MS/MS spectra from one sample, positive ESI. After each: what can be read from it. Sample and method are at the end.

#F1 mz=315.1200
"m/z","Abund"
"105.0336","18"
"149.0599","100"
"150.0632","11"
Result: Tentative composition C16H20NaO5+. Possibly formed in the source. Confidence 0.76. Elutes at 0.9 min.
Peak assignments: 105.0336 C7H5O+ | 149.0599 C9H9O2+

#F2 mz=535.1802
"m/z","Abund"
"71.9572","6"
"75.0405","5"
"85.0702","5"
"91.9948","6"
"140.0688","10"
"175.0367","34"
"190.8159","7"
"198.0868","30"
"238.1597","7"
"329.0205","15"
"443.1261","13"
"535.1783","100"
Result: Tentative composition C24H32NaO12+. A better scan would help confirm this. Elutes at 0.9 min.

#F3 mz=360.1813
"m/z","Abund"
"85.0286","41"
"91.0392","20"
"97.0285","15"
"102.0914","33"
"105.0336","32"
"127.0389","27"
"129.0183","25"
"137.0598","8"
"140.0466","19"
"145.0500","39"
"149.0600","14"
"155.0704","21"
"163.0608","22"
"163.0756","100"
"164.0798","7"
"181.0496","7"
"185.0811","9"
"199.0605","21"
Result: Tentative composition C20H26NO5+. Class: Benzene and substituted derivatives. A better scan would help confirm this. Confidence 0.89. Elutes at 1.2 min.
Peak assignments: 85.0286 C4H5O2+ | 91.0392 C3H7O3+ | 97.0285 C5H5O2+ | 105.0336 C7H5O+ | 127.0389 C6H7O3+ | 129.0183 C5H5O4+ | 137.0598 C8H9O2+ | 140.0466 C7H8O3+• | 145.0500 C6H9O4+ | 149.0600 C9H9O2+ | 155.0704 C8H11O3+ | 163.0608 C6H11O5+ | 163.0756 C10H11O2+ | 181.0496 C9H9O4+ | 185.0811 C9H13O4+ | 199.0605 C9H11O5+

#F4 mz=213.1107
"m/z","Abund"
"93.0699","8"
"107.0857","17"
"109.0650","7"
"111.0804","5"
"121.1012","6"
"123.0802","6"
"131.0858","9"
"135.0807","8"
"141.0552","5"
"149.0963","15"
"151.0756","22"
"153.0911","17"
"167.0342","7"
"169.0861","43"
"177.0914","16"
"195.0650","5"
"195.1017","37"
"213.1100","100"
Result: Tentative composition C9H18NaO4+. The call may need more than this one scan. Elutes at 1.3 min.

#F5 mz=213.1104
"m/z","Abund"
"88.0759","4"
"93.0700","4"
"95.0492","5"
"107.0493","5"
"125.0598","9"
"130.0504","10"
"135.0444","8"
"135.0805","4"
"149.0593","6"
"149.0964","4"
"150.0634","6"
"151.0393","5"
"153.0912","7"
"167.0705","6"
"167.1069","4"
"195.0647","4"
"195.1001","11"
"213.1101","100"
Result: Tentative composition C9H18NaO4+. The call may need more than this one scan. Confidence 0.66. Elutes at 1.1 min.
Peak assignments: 93.0700 C7H9+ | 95.0492 C6H7O+ | 107.0493 C7H7O+ | 125.0598 C7H9O2+ (C2H9NaO2 lost) | 135.0805 C9H11O+ (H7NaO3 lost) | 153.0912 C9H13O2+ (H5NaO2 lost) | 195.1001 C9H16NaO3+ (H2O lost) | 213.1101 C9H18NaO4+ precursor

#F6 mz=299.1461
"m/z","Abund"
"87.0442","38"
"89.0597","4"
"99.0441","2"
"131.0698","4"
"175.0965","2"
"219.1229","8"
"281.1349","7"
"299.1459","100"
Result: C13H24NaO6+; most likely C13H24O6 as [M+Na]+. No structure assigned. A better scan would help confirm this. Confidence 0.74. Elutes at 1.2 min.
Peak assignments: 87.0442 C4H7O2+ | 89.0597 C4H9O2+ | 99.0441 C5H7O2+ | 131.0698 C6H11O3+ | 175.0965 C8H15O4+ | 219.1229 C10H19O5+ (C3H5NaO lost) | 281.1349 C13H22NaO5+ (H2O lost) | 299.1459 C13H24NaO6+ precursor

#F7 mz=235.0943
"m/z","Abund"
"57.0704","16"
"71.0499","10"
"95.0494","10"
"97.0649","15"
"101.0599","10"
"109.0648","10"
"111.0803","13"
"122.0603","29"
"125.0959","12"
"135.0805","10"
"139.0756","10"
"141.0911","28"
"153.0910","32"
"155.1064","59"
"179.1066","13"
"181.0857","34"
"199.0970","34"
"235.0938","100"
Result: Tentative composition C11H16NaO4+. Confidence 0.61. Elutes at 1.3 min.
Peak assignments: 57.0704 C4H9+ | 71.0499 C4H7O+ | 95.0494 C6H7O+ | 97.0649 C6H9O+ | 101.0599 C5H9O2+ | 109.0648 C7H9O+ | 111.0803 C7H11O+ | 125.0959 C8H13O+ | 135.0805 C9H11O+ | 139.0756 C8H11O2+ (C3H5NaO2 lost) | 141.0911 C8H13O2+ (C3H3NaO2 lost) | 153.0910 C9H13O2+ (C2H3NaO2 lost) | 155.1064 C9H15O2+ (C2HNaO2 lost) | 181.0857 C10H13O3+ (CH3NaO lost) | 199.0970 C10H15O4+ (CHNa lost) | 235.0938 C11H16NaO4+ precursor

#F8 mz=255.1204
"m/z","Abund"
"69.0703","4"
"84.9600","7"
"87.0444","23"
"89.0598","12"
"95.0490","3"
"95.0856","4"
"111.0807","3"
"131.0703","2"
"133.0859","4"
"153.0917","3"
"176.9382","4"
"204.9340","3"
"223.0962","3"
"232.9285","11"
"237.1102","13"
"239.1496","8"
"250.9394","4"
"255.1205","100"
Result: Tentative composition C11H20NaO5+. Confidence 0.61. Elutes at 1.1 min.
Peak assignments: 69.0703 C5H9+ | 87.0444 C4H7O2+ | 89.0598 C4H9O2+ | 95.0490 C6H7O+ | 95.0856 C7H11+ | 111.0807 C7H11O+ | 131.0703 C6H11O3+ | 133.0859 C6H13O3+ | 153.0917 C9H13O2+ | 237.1102 C11H18NaO4+ (H2O lost) | 255.1205 C11H20NaO5+ precursor

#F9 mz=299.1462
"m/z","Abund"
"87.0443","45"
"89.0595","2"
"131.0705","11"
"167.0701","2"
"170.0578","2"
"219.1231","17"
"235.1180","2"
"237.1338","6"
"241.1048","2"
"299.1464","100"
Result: Tentative composition C13H24NaO6+. A better scan would help confirm this. Confidence 0.81. Elutes at 0.7 min.
Peak assignments: 87.0443 C4H7O2+ | 89.0595 C4H9O2+ | 131.0705 C6H11O3+ | 219.1231 C10H19O5+ (C3H5NaO lost) | 235.1180 C10H19O6+ (C3H5Na lost) | 237.1338 C10H21O6+ (C3H3Na lost) | 241.1048 C10H18NaO5+ (C3H6O lost) | 299.1464 C13H24NaO6+ precursor

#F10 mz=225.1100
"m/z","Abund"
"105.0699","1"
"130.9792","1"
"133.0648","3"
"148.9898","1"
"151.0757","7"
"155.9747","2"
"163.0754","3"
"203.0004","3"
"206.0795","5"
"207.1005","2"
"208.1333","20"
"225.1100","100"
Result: Tentative composition C10H18NaO4+. A better scan would help confirm this. Elutes at 0.7 min.

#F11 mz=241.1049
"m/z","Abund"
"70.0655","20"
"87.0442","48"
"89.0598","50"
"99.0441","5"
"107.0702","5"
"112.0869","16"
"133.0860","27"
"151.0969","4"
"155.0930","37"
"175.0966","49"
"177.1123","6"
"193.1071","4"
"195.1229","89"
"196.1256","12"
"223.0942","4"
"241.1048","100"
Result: Fragments with one fitting formula: 155.0930 C6H11N4O+, 133.0860 C6H13O3+, 112.0869 C5H10N3+, 107.0702 C4H11O3+, 99.0441 C5H7O2+, 89.0598 C4H9O2+, 87.0442 C4H7O2+, 70.0655 C4H8N+. Commonly read as 133.0860 (polyethylene glycol unit), 89.0598 (polyethylene glycol unit), 70.0655 (proline immonium), though other structures fit. No confident formula. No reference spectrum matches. Elutes at 0.6 min.

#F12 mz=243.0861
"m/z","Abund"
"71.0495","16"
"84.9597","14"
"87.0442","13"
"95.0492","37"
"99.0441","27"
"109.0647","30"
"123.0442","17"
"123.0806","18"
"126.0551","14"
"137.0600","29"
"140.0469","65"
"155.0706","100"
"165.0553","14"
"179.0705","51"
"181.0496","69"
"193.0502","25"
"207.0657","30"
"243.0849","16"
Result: Tentatively 2,3-dihydroxy-1-(4-hydroxy-3,5-dimethoxyphenyl)propan-1-one, COc1cc(C(=O)C(O)CO)cc(OC)c1O (C11H14O6, [M+H]+). Confidence 0.51. Elutes at 0.8 min.
Peak assignments: 71.0495 C4H7O+ | 87.0442 C4H7O2+ | 95.0492 C6H7O+ | 99.0441 C5H7O2+ | 109.0647 C7H9O+ | 123.0442 C7H7O2+ | 123.0806 C8H11O+ | 137.0600 C8H9O2+ | 140.0469 C7H8O3+• | 155.0706 C8H11O3+ (C3H4O3 lost) | 165.0553 C9H9O3+ (C2H6O3 lost) | 179.0705 C10H11O3+ (CH2O2 + H2O lost) | 181.0496 C9H9O4+ (C2H6O2 lost) | 193.0502 C10H9O4+ (CH6O2 lost) | 207.0657 C11H11O4+ (2 H2O lost) | 243.0849 C11H15O6+ precursor
Chance of each structure for C11H14O6 [M+H]+: 2,3-dihydroxy-1-(4-hydroxy-3,5-dimethoxyphenyl)propan-1-one, COc1cc(C(=O)C(O)CO)cc(OC)c1O, p=0.51 | methyl 2-hydroxy-2-(4-hydroxy-3,5-dimethoxyphenyl)acetate, COC(=O)C(O)c1cc(OC)c(O)c(OC)c1, p=0.03 | none of these, p=0.46

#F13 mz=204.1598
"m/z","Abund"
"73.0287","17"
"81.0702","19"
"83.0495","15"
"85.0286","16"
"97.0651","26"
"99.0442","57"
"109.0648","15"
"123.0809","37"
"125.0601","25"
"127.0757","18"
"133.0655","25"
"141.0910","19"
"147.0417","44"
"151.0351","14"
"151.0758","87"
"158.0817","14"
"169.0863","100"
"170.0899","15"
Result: Tentative composition C10H22NO3+. Much of the strong signal is not assigned to this ion. Elutes at 1.1 min.

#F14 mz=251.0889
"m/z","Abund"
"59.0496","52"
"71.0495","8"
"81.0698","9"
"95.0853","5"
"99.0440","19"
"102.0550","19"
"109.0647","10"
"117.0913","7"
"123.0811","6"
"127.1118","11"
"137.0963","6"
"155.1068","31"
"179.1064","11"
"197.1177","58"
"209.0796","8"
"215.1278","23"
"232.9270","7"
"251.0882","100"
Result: Tentative composition C11H16NaO5+. Another ion of the same compound would help confirm this. Confidence 0.66. Elutes at 0.8 min.
Peak assignments: 59.0496 C3H7O+ | 71.0495 C4H7O+ | 81.0698 C6H9+ | 95.0853 C7H11+ | 99.0440 C5H7O2+ | 109.0647 C7H9O+ | 117.0913 C6H13O2+ | 123.0811 C8H11O+ | 127.1118 C8H15O+ | 137.0963 C9H13O+ | 155.1068 C9H15O2+ (C2HNaO3 lost) | 209.0796 C9H14NaO4+ (C2H2O lost) | 251.0882 C11H16NaO5+ precursor

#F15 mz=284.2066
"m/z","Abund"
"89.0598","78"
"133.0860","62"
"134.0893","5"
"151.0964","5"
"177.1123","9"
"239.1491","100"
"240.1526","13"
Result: Tentatively 3,6,9,12,15-Pentaoxaheptadecan-1-ol, CCOCCOCCOCCOCCOCCO (C12H26O6, [M+NH4]+). Class: Organooxygen compounds. Confidence 0.55. Elutes at 0.9 min.
Peak assignments: 89.0598 C4H9O2+ | 133.0860 C6H13O3+ | 151.0964 C6H15O4+ | 239.1491 C10H23O6+ (C2H7N lost)
Chance of each structure for C12H26O6 [M+NH4]+: 3,6,9,12,15-Pentaoxaheptadecan-1-ol, CCOCCOCCOCCOCCOCCO, p=0.55 | none of these, p=0.45

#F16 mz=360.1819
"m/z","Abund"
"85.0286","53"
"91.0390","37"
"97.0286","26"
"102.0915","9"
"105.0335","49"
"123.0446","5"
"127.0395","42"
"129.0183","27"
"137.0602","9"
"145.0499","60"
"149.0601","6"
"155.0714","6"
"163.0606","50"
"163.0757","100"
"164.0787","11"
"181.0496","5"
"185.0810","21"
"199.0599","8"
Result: [M+NH4]+ of C20H22O5; a weak lead is Di(propylene glycol) dibenzoate, CC(COCC(C)OC(=O)c1ccccc1)OC(=O)c1ccccc1 or something close to it. Class: Benzene and substituted derivatives. Confidence 0.63. Elutes at 1.1 min.
Peak assignments: 85.0286 C4H5O2+ | 91.0390 C3H7O3+ | 97.0286 C5H5O2+ | 105.0335 C7H5O+ | 123.0446 C7H7O2+ | 127.0395 C6H7O3+ | 129.0183 C5H5O4+ | 137.0602 C8H9O2+ | 145.0499 C6H9O4+ | 149.0601 C9H9O2+ | 155.0714 C8H11O3+ | 163.0606 C6H11O5+ | 163.0757 C10H11O2+ | 181.0496 C9H9O4+ | 185.0810 C9H13O4+ | 199.0599 C9H11O5+
Chance of each structure for C20H22O5 [M+NH4]+: Di(propylene glycol) dibenzoate, CC(COCC(C)OC(=O)c1ccccc1)OC(=O)c1ccccc1, p=0.31 | 2-(2-benzoyloxypropoxy)propyl benzoate, CC(COC(=O)c1ccccc1)OCC(C)OC(=O)c1ccccc1, p=0.17 | 2-(1-benzoyloxypropan-2-yloxy)propyl benzoate, CC(COC(=O)c1ccccc1)OC(C)COC(=O)c1ccccc1, p=0.09 | 3-(3-benzoyloxypropoxy)propyl benzoate, O=C(OCCCOCCCOC(=O)c1ccccc1)c1ccccc1, p=0.05 | none of these, p=0.38

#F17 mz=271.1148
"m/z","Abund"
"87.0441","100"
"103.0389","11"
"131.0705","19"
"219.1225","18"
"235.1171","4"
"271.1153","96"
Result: Tentative composition C11H20NaO6+. Confidence 0.53. Elutes at 0.8 min.
Peak assignments: 87.0441 C4H7O2+ | 103.0389 C4H7O3+ | 131.0705 C6H11O3+ | 219.1225 C10H19O5+ (CHNaO lost) | 235.1171 C10H19O6+ (CHNa lost) | 271.1153 C11H20NaO6+ precursor

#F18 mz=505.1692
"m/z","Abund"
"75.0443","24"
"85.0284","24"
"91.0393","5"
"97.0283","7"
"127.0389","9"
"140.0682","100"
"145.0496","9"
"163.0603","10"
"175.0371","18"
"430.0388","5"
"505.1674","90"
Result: The ion is C23H30NaO11+. A better scan would help confirm this. Elutes at 0.7 min.

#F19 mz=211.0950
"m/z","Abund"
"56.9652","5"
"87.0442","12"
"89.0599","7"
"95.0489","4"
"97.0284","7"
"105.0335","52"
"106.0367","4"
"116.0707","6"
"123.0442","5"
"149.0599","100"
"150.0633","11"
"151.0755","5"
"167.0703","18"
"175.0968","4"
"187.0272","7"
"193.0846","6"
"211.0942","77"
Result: Tentative composition C9H16NaO4+. Another ion of the same compound would help confirm this. Elutes at 0.6 min.

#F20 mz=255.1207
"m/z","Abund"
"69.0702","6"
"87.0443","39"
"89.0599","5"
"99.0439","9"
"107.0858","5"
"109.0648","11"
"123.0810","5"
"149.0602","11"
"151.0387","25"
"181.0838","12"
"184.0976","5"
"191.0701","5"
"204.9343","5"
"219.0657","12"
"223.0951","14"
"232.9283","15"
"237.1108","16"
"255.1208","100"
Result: C11H20NaO5+; most likely C11H20O5 as [M+Na]+. No structure assigned. A better scan would help confirm this. Confidence 0.75. Elutes at 1.3 min.
Peak assignments: 69.0702 C5H9+ | 87.0443 C4H7O2+ | 89.0599 C4H9O2+ | 99.0439 C5H7O2+ | 107.0858 C8H11+ | 109.0648 C7H9O+ | 123.0810 C8H11O+ | 149.0602 C9H9O2+ | 181.0838 C8H14NaO3+ (C3H6O2 lost) | 223.0951 C10H16NaO4+ (CH4O lost) | 237.1108 C11H18NaO4+ (H2O lost) | 255.1208 C11H20NaO5+ precursor

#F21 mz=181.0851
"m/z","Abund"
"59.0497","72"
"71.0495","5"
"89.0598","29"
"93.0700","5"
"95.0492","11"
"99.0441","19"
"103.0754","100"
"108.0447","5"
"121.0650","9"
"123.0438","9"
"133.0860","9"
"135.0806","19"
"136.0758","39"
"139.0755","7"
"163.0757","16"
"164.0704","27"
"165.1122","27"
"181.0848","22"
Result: Tentative composition C10H13O3+. A better scan would help confirm this. Elutes at 0.8 min.

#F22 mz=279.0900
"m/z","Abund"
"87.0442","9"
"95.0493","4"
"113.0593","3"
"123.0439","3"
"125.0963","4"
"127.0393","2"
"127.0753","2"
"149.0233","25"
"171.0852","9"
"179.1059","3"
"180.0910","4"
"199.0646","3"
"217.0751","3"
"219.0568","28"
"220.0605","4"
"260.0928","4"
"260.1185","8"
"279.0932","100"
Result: Fragments with one fitting formula: 127.0753 C7H11O2+, 127.0393 C6H7O3+, 125.0963 C8H13O+, 95.0493 C6H7O+, 87.0442 C4H7O2+. No confident formula. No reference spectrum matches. Elutes at 0.9 min.

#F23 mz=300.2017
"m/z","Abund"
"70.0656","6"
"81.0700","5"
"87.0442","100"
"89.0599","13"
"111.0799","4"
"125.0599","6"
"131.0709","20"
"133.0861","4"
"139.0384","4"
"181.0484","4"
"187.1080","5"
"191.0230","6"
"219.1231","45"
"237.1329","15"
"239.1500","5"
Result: Tentatively Hexaethylene glycol, OCCOCCOCCOCCOCCOCCO (C12H26O7, [M+NH4]+). Confidence 0.59. Elutes at 0.8 min.
Peak assignments: 81.0700 C6H9+ | 87.0442 C4H7O2+ | 89.0599 C4H9O2+ | 111.0799 C7H11O+ | 125.0599 C7H9O2+ | 131.0709 C6H11O3+ | 133.0861 C6H13O3+ | 139.0384 C7H7O3+ | 219.1231 C10H19O5+ (C2H11NO2 lost) | 237.1329 C10H21O6+ (C2H9NO lost) | 239.1500 C10H23O6+ (C2H7NO lost)
Chance of each structure for C12H26O7 [M+NH4]+: Hexaethylene glycol, OCCOCCOCCOCCOCCOCCO, p=0.59 | none of these, p=0.41

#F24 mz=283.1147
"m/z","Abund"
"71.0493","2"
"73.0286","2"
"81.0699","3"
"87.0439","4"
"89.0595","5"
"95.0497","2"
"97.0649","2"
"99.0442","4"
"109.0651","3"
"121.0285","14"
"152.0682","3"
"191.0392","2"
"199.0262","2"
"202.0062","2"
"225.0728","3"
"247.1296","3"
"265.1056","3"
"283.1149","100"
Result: Tentative composition C12H20NaO6+. A better scan would help confirm this. Confidence 0.74. Elutes at 0.7 min.
Peak assignments: 71.0493 C4H7O+ | 73.0286 C3H5O2+ | 81.0699 C6H9+ | 87.0439 C4H7O2+ | 89.0595 C4H9O2+ | 95.0497 C6H7O+ | 97.0649 C6H9O+ | 99.0442 C5H7O2+ | 109.0651 C7H9O+ | 121.0285 C7H5O2+ | 225.0728 C9H14NaO5+ (C3H6O lost) | 265.1056 C12H18NaO5+ (H2O lost) | 283.1149 C12H20NaO6+ precursor

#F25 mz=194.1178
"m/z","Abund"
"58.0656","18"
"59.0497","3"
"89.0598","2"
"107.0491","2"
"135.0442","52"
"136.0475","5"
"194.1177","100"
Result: [M]+ of C11H16NO2; a weak lead is (4-carboxyphenyl)methyl-trimethylazanium, C[N+](C)(C)Cc1ccc(C(=O)O)cc1 or something close to it. Confidence 0.52. Elutes at 0.2 min.
Peak assignments: 58.0656 C3H8N+ | 59.0497 C3H7O+ | 107.0491 C7H7O+ (C4H9NO lost) | 135.0442 C8H7O2+ (C3H9N lost) | 194.1177 C11H16NO2+ precursor
Chance of each structure for C11H16NO2 [M]+: (4-carboxyphenyl)methyl-trimethylazanium, C[N+](C)(C)Cc1ccc(C(=O)O)cc1, p=0.39 | (3-carboxyphenyl)methyl-trimethylazanium, C[N+](C)(C)Cc1cccc(C(=O)O)c1, p=0.06 | none of these, p=0.55

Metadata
Species: Homo sapiens
Acquired on: Q Exactive
This injection: time: day 8; extract: ethanol-water (9:1); material: colostrum; method: C18 reverse phase, positive ESI, Q Exactive
Keywords: SEED, untargeted metabolomics, fecal
